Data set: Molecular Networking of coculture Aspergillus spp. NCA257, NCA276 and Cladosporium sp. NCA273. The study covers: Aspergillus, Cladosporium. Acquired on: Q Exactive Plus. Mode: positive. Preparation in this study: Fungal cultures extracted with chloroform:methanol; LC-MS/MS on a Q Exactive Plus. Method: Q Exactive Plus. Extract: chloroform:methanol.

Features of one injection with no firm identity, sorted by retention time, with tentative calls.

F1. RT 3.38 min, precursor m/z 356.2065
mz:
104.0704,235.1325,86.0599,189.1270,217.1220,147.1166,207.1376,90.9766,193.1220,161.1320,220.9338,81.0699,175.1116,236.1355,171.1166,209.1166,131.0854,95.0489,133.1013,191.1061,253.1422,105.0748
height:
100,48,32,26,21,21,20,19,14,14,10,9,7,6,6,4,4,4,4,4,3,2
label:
C4H10NO2+,C14H19O3+,C4H8NO+,C13H17O+,-,C11H15+,C13H19O2+,-,C12H17O2+,C12H17+,-,C6H9+,C12H15O+,-,C13H15+,C12H17O3+,C10H11+,-,-,-,-,-
Identity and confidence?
Ion formula probably C18H30NO6+.

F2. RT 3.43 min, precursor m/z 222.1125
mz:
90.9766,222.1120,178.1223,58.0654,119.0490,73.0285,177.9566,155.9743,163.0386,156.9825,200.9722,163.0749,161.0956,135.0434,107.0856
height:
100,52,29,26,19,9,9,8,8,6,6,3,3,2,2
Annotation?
Ion formula probably C12H16NO3+.

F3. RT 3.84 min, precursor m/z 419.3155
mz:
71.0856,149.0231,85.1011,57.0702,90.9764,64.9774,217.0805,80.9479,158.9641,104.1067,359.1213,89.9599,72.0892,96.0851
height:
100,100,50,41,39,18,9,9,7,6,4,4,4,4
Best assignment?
Ranked ion formulas (unconfirmed): C26H43O4+ (53% of fragment height). The first would be C26H42O4 as [M+H]+. If C26H43O4+: peaks explained: 149.0231 C8H5O3+, 85.1011 C6H13+, 71.0856 C5H11+, 57.0702 C4H9+.

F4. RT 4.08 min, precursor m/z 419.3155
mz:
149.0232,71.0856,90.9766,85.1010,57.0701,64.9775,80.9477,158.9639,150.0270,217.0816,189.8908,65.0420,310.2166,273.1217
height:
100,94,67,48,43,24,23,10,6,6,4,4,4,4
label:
C8H5O3+,C5H11+,-,C6H13+,C4H9+,-,-,-,-,-,-,-,-,-
Which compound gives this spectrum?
Ion C26H43O4+, likely [M+H]+ of C26H42O4; structure open. Class: Benzene and substituted derivatives. A better scan would help confirm this.
Structure candidates for C26H42O4 [M+H]+, most likely first: Maxacalcitol, C=C1C(=CC=C2CCCC3(C)C2CCC3C(C)OCCC(C)(C)O)CC(O)CC1O: 27%; Diisononyl phthalate, CC(C)CCCCCCOC(=O)c1ccccc1C(=O)OCCCCCCC(C)C: 9%; Octyl decyl phthalate, CCCCCCCCCCOC(=O)c1ccccc1C(=O)OCCCCCCCC: 4%; none of these: 60%

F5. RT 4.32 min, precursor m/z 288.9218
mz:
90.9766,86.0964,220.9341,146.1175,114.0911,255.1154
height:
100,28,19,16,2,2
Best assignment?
Likely inorganic or metal-containing ion.

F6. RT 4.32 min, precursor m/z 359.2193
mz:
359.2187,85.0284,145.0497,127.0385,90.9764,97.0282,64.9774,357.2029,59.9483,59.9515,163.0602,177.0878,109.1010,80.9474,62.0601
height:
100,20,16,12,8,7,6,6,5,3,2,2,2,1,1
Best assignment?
Ranked ion formulas (unconfirmed): C20H32NaO4+ (61% of fragment height). By mass alone: 109.1010 C8H13+, 85.0284 C4H5O2+, 62.0601 C2H8NO+.

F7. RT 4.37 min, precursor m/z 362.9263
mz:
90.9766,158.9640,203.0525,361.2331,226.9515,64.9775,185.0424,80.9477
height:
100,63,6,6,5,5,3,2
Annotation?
Reads as salt cluster ion (C5H5O10Na6+).

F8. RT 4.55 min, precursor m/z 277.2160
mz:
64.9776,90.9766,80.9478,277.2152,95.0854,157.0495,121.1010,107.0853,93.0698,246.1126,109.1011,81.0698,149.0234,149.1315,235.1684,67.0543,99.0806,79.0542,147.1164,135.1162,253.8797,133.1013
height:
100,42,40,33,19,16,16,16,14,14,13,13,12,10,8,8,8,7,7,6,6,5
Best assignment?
The ion is C18H29O2+. Some main peaks are unassigned, so the spectrum may be mixed.

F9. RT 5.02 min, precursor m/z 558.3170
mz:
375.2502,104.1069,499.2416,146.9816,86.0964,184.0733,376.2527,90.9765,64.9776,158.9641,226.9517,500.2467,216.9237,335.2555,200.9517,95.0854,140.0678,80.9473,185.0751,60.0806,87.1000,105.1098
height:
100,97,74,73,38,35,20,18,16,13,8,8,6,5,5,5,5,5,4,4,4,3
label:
C21H36NaO4+,C5H14NO+,C23H41NaO8P+,C2H5NaO4P+,C5H12N+,-,-,-,-,-,-,-,-,C19H36NaO3+,-,C7H11+,C5H11NNaO2+,-,-,-,-,-
Identity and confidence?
Probably PC 18:1, C26H50NO8P, as [M+Na]+. This ion alone may not settle the call.

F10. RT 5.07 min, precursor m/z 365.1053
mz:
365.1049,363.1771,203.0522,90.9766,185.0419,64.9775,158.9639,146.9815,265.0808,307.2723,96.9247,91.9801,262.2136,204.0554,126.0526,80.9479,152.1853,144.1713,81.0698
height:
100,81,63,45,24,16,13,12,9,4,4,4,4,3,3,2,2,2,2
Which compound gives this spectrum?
Ion formula probably C12H22NaO11+.

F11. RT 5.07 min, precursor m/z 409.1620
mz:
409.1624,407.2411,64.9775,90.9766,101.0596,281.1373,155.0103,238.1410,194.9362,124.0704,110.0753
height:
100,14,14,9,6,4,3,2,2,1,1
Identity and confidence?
Ion formula probably C22H26NaO6+.

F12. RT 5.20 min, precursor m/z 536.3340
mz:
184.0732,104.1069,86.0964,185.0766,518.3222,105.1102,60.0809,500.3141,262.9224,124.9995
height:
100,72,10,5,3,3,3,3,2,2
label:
C5H15NO4P+,C5H14NO+,C5H12N+,-,-,-,-,-,-,-
Annotation?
Tentatively the lipid LPC 18:2;O (C26H50NO8P, [M+H]+).

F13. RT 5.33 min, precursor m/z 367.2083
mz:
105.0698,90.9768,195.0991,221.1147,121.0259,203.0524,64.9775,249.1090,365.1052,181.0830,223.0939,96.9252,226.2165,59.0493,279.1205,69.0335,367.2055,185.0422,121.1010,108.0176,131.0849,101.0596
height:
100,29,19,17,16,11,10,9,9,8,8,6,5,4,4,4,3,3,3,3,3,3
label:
C8H9+,-,C9H16NaO3+,C11H18NaO3+,C5H6NaO2+,C6H12NaO6+,-,C12H18NaO4+,-,C8H14NaO3+,C10H16NaO4+,-,-,C3H7O+,-,-,C18H32NaO6+ precursor,-,-,-,-,-
What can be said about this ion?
Ion formula probably C18H32NaO6+. This spectrum alone may not be enough to confirm it.

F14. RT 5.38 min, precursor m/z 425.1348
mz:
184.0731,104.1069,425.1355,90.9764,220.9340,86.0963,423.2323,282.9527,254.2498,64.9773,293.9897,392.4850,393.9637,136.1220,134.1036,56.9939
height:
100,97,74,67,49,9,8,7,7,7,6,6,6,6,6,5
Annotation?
By mass alone: 104.1069 C5H14NO+, 86.0963 C5H12N+. Commonly read as 104.1069 (choline), though other structures fit.

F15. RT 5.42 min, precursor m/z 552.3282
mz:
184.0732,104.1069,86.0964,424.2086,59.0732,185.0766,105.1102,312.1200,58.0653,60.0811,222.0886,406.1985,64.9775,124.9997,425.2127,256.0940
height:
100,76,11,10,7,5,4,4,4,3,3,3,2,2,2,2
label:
C5H15NO4P+,C5H14NO+,C5H12N+,C18H35NO8P+,-,-,-,C11H23NO7P+,-,-,-,-,-,-,-,-
Best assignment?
Tentatively the lipid LPC 18:2;O2 (C26H50NO9P, [M+H]+).

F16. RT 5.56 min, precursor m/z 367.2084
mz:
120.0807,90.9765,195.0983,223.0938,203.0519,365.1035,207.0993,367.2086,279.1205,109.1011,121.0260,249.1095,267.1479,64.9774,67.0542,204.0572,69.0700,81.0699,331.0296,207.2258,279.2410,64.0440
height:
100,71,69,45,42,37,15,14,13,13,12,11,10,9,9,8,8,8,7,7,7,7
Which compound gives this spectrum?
By mass alone: 120.0807 C8H10N+, 109.1011 C8H13+, 81.0699 C6H9+, 69.0700 C5H9+, 67.0542 C5H7+. Commonly read as 120.0807 (phenylalanine immonium), though other structures fit.

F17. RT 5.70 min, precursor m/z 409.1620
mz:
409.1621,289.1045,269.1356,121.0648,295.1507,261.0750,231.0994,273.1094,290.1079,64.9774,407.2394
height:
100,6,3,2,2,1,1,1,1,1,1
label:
C22H26NaO6+ precursor,C14H18NaO5+,-,C8H9O+,-,C14H13O5+,C12H16NaO3+,C14H18NaO4+,-,-,-
What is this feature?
Ion formula probably C22H26NaO6+.
Structure candidates for C22H26O6 [M+Na]+, most likely first: Cc1ccc(C2OC3COC(c4ccc(C)cc4)OC3C(C(O)CO)O2)cc1: 17%; none of these: 83%

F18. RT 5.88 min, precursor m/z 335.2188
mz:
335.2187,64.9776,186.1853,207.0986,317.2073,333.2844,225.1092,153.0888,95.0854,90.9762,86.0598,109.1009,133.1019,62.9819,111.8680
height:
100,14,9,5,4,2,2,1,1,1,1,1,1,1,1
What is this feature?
Ion formula probably C18H32NaO4+.

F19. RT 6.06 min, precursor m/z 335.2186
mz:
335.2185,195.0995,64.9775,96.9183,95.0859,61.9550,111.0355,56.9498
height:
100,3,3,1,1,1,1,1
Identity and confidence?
Ion formula probably C18H32NaO4+.

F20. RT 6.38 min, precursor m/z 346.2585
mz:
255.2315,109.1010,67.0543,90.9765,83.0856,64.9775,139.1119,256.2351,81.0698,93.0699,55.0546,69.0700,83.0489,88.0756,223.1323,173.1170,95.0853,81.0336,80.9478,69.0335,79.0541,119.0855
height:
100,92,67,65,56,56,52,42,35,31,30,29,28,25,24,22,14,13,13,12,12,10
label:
C16H31O2+,C8H13+,C5H7+,-,C6H11+,-,C9H15O+,-,C6H9+,C7H9+,C4H7+,C5H9+,C5H7O+,-,-,C9H17O3+,C7H11+,C5H5O+,-,C4H5O+,C6H7+,C9H11+
What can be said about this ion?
Ion formula probably C18H36NO5+.

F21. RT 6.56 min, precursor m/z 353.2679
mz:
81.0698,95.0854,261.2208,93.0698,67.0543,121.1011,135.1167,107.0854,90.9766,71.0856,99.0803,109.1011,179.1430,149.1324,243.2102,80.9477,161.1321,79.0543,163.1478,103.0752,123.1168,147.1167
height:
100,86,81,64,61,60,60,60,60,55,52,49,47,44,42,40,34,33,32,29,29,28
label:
C6H9+,C7H11+,C18H29O+,C7H9+,C5H7+,C9H13+,C10H15+,C8H11+,-,C5H11+,C6H11O+,C8H13+,C12H19O+,C11H17+,C18H27+,-,C12H17+,C6H7+,C12H19+,C5H11O2+,C9H15+,C11H15+
Which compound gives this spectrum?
Tentatively the lipid MG 18:3 (C21H36O4, [M+H]+).

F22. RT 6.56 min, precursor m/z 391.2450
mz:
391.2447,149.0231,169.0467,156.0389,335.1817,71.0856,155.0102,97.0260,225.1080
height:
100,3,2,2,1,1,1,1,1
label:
C21H36NaO5+ precursor,C8H5O3+,C6H10NaO4+,-,C17H28NaO5+,C5H11+,-,C3H6NaO2+,-
Which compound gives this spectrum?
Ion formula probably C21H36NaO5+.
Structure candidates for C21H36O5 [M+Na]+, most likely first: CCCCCCCc1ccc(OCCOCCOCCOCCO)cc1 (in silico): 11%; none of these: 89%
